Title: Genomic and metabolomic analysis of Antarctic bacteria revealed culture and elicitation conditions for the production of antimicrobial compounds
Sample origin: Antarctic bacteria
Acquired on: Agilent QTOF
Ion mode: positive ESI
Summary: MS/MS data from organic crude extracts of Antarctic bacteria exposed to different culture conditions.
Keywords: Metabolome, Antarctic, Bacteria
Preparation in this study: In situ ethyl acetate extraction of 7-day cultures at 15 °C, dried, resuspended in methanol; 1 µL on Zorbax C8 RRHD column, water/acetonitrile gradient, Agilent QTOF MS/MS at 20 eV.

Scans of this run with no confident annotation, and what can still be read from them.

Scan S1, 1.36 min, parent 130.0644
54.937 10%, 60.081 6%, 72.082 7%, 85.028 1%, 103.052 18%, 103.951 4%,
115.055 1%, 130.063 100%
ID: No annotation.

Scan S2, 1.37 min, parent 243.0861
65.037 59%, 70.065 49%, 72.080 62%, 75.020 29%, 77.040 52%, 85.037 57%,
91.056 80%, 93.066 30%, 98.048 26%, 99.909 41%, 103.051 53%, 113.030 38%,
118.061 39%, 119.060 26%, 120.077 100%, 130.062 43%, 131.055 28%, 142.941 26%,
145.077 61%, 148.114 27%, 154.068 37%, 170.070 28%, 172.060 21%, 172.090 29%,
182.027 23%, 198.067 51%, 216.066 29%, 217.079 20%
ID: Tentative composition C12H11N4O2+. A better scan would help confirm this.

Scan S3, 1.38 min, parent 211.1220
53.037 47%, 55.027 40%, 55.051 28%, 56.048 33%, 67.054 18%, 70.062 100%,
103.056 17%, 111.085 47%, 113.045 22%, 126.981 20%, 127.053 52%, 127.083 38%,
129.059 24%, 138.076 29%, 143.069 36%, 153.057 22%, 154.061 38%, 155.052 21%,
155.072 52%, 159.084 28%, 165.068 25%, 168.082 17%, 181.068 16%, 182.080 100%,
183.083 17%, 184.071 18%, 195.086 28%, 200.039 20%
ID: The ion is C14H15N2+. A better scan would help confirm this. Much of the strong signal is not assigned to this ion.

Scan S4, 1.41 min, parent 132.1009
51.021 21%, 55.934 3%, 58.064 100% <C3H8N+ (loss of C3H6O2)>, 59.069 9%, 66.018 2%, 66.033 4%,
74.063 2%, 77.038 19%, 78.049 1%, 79.014 3%, 79.056 3%, 80.048 6% <C5H6N+ (loss of CH8O2)>,
81.040 2%, 89.035 4%, 90.901 2%, 115.049 2%, 117.068 2%, 118.055 4%,
119.070 2%
ID: The ion is C6H14NO2+. A better scan would help confirm this. Confidence 0.97.

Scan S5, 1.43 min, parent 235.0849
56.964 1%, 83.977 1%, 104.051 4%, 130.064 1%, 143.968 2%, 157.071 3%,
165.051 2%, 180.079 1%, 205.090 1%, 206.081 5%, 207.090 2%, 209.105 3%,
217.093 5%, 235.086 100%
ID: The ion is C15H11N2O+. A better scan would help confirm this.

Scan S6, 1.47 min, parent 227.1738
62.929 3%, 69.070 6% <C5H9+ (loss of C7H14N2O2)>, 71.082 6%, 72.047 4%, 86.096 100% <C5H12N+ (loss of C7H11NO2)>, 87.099 22%,
98.097 2%, 105.030 3%, 105.069 3%, 106.060 2%, 107.056 3%, 114.090 15% <C6H12NO+ (loss of C6H11NO)>,
126.094 4%, 146.110 3%, 153.105 5%, 154.159 14% <C10H20N+ (loss of C2H3NO2)>, 159.094 2%, 182.150 19%,
183.085 5%, 183.143 6%, 186.087 7%, 188.092 7%, 199.076 3%, 199.181 4% <C11H23N2O+ (loss of CO)>,
202.139 2%, 210.056 4%, 212.070 3%, 212.098 3%
ID: The ion is C12H23N2O2+. Likely class: Carboxylic acids and derivatives. A better scan would help confirm this. Confidence 0.90.
Chance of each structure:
Leucylleucine, CC(C)CC(N)C(=O)NC(CC(C)C)C(=O)O as [M+H-H2O]+ 21%
Cyclo(L-leucyl-leucyl), CC(C)CC1NC(=O)C(CC(C)C)NC1=O as [M+H]+ 5%
Cyclo-(Leu-Ile), CCC(C)C1N=C(O)C(CC(C)C)N=C1O as [M+H]+ 5%
none of these 69%

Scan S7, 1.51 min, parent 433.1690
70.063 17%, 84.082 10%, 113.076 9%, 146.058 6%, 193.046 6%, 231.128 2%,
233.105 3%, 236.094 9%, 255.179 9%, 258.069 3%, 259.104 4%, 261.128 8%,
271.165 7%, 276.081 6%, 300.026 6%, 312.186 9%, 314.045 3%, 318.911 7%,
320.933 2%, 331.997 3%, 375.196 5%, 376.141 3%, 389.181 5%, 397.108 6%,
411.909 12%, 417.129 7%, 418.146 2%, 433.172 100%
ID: Precursor loses CO2 to 389.181. Low-mass fragments fit 84.082 C5H10N+, 70.063 C4H8N+. Often a marker: 84.082 (lysine or pipecolate immonium), 70.063 (proline immonium); isomers are possible.

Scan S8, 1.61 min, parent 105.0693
50.988 3%, 51.023 11% <C4H3+ (loss of C4H6)>, 51.982 2%, 56.062 4%, 66.034 1%, 67.050 3%,
74.919 2%, 77.002 2%, 77.038 36% <C6H5+ (loss of C2H4)>, 77.942 1%, 78.033 2%, 79.053 13% <C6H7+ (loss of C2H2)>,
80.050 2%, 91.052 4%, 93.053 1%, 100.935 1%, 103.058 12%, 105.068 100% <C8H9+ (precursor)>
ID: The ion is C8H9+. A better scan would help confirm this. Confidence 0.98.

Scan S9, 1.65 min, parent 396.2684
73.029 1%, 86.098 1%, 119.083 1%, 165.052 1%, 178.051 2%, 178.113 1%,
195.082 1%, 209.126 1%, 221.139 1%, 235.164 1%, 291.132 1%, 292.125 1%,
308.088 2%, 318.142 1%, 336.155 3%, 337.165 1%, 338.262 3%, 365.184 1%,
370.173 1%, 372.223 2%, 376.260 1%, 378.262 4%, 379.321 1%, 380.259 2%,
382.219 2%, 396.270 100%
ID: Precursor loses HF to 376.260. Low-mass fragments fit 73.029 C3H5O2+.

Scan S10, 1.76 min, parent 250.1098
69.069 53% <C5H9+ (loss of C6H7N5S)>, 80.020 8%, 81.035 9%, 81.074 6%, 104.107 6%, 105.029 7%,
107.085 5% <C8H11+ (loss of C3H5N5S)>, 111.089 6%, 115.051 15%, 134.049 6%, 165.025 8%, 168.059 5% <C7H10N3S+ (loss of C4H6N2)>,
173.063 5%, 182.050 100% <C6H8N5S+ (loss of C5H8)>, 182.094 10%, 183.052 20%, 184.042 29%, 188.012 8%,
191.101 9%, 194.050 15% <C7H8N5S+ (loss of C4H8)>, 195.095 8% <C10H15N2S+ (loss of CHN3)>, 195.112 12%, 196.962 7%, 205.013 9%,
207.080 6%, 224.966 6%, 238.075 8%, 250.113 14% <C11H16N5S+ (precursor)>
ID: Ion C11H16N5S+, likely [M+H]+ of C11H15N5S; structure open. Likely class: Imidazopyrimidines. A better scan would help confirm this. Confidence 0.87.
Chance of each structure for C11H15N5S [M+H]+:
N-(3-methylbut-2-enyl)-2-methylsulfanyl-7H-purin-6-amine, CSc1nc(NCC=C(C)C)c2[nH]cnc2n1 22%
none of these 78%

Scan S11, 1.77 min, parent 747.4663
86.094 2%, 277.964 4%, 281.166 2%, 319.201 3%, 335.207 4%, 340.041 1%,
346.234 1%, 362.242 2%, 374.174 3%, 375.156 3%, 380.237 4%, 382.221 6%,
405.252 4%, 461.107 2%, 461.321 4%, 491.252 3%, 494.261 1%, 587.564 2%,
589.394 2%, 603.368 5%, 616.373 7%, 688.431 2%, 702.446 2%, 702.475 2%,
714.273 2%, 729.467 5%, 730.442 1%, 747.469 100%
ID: Tentative formulas, best first: C48H63N2O5+ 0.10. Precursor loses NH3 to 730.442, CH3NO to 702.446.

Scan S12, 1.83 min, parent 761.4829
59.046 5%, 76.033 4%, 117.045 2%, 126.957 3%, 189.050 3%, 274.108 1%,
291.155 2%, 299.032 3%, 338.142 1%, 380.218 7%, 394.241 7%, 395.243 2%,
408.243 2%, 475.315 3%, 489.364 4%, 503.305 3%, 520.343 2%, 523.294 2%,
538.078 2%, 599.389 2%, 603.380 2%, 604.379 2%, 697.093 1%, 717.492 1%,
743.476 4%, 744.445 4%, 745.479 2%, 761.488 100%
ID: Precursor loses H2O to 743.476, CO2 to 717.492.

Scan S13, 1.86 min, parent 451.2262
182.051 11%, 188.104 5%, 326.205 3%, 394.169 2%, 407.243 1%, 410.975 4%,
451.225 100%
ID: The ion is C22H36NaO8+. Another ion of the same compound would help confirm this.

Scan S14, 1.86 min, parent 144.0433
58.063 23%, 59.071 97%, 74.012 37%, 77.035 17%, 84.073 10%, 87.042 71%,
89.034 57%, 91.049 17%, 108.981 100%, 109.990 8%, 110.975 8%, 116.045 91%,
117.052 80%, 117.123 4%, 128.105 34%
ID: The ion is C9H6NO+. A better scan would help confirm this. Much of the strong signal is not assigned to this ion.

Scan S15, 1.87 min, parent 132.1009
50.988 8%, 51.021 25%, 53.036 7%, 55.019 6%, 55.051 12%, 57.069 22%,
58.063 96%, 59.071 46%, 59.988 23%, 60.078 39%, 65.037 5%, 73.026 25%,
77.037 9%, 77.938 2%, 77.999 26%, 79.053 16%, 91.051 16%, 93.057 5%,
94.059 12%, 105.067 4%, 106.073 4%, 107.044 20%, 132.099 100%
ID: Precursor loses C2H5NO2 to 57.069. Low-mass fragments fit 57.069 C4H9+.

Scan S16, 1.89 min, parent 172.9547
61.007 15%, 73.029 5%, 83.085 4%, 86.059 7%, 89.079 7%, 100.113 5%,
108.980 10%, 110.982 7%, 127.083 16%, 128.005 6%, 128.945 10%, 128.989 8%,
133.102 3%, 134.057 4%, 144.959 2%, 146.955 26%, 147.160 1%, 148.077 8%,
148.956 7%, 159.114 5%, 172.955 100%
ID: Tentative composition C7H3Cl2O+. A better scan would help confirm this.

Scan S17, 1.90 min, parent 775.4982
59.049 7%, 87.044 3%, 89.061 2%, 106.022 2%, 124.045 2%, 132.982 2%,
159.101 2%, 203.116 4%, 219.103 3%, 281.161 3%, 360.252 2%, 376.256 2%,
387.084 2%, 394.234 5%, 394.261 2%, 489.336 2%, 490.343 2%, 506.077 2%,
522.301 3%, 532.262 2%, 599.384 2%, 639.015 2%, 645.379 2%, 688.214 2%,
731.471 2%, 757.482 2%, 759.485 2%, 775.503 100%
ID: Low-mass fragments fit 87.044 C4H7O2+, 59.049 C3H7O+.

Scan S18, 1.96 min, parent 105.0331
51.024 9% <C4H3+ (loss of C3H2O)>, 53.037 3%, 77.039 100% <C6H5+ (loss of CO)>, 78.039 1%, 79.052 4%, 91.053 3%,
105.033 32% <C7H5O+ (precursor)>
ID: Tentative composition C7H5O+. A better scan would help confirm this. Confidence 0.78.

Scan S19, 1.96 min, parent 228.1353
62.062 12%, 67.054 15% <C5H7+ (loss of C8H12NNaO)>, 70.069 5%, 72.081 17% <C4H10N+ (loss of C9H9NaO)>, 82.065 9% <C5H8N+ (loss of C8H11NaO)>, 88.018 23%,
103.056 10%, 105.070 8% <C8H9+ (loss of C5H10NNaO)>, 109.099 9%, 113.077 4%, 115.060 16%, 118.068 13%,
136.086 7%, 138.087 15% <C6H13NNaO+ (loss of C7H6)>, 143.066 13%, 143.082 11%, 145.097 10%, 148.087 20%,
150.090 22% <C9H12NO+ (loss of C4H7Na)>, 154.097 15%, 174.062 9%, 175.150 10%, 184.107 14%, 200.135 6%,
202.086 9%, 213.111 18%, 214.111 6%, 228.137 100% <C13H19NNaO+ (precursor)>
ID: Ion C13H19NNaO+, likely [M+Na]+ of C13H19NO; structure open. Another ion of the same compound would help confirm this. Confidence 0.85.
